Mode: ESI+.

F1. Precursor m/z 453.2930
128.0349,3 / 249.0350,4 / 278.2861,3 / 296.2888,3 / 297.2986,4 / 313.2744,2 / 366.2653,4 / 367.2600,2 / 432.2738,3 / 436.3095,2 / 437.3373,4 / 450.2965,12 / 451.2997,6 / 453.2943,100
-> Composition C22H42N2NaO6+; not identified further. Another ion of the same compound would help confirm this. Retention 418 s.

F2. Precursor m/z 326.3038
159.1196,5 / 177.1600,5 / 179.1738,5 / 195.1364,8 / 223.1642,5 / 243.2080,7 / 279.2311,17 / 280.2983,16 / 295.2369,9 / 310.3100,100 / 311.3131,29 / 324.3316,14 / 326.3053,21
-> Precursor loses CH2O2 to 280.2983. Candidate ion formulas, none certain: C20H40NO2+ (31% of fragment height). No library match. Retention 438 s.

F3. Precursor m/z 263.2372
95.0865,11 / 96.0880,5 / 105.0702,9 C8H9+ (C10H22O lost) / 107.0859,7 C8H11+ (C10H20O lost) / 109.1011,16 C8H13+ (C10H18O lost) / 111.0835,5 / 113.0939,3 / 119.0876,11 / 121.0994,9 / 123.1169,10 C9H15+ (C9H16O lost) / 133.0990,21 / 135.1152,22 / 137.1309,7 / 141.1276,5 C9H17O+ (C9H14 lost) / 147.1157,15 C11H15+ (C7H16O lost) / 148.1197,6 / 149.1311,15 / 151.1464,4 / 161.1325,14 C12H17+ (C6H14O lost) / 163.1481,7 C12H19+ (C6H12O lost) / 165.1258,5 / 165.1618,14 / 175.1480,11 C13H19+ (C5H12O lost) / 177.1650,6 / 179.1781,8 C13H23+ (C5H8O lost) / 180.1819,3 / 189.1626,10 C14H21+ (C4H10O lost) / 191.1809,5 / 203.1759,6 / 205.1929,4 / 217.1970,4 / 219.2098,6 C16H27+ (C2H4O lost) / 245.2266,65 C18H29+ (H2O lost) / 246.2279,10 / 247.2370,5 / 263.2363,100 C18H31O+ precursor
-> Likely the lipid FA 18:2 (C18H32O2, [M+H-H2O]+). Retention 448 s.

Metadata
Organism or sample type: Homo sapiens
Mass spectrometer: maXis
Study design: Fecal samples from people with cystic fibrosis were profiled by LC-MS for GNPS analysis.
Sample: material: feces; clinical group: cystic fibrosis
Study: CF Fecal study
Keywords: cystic fibrosis, fecal
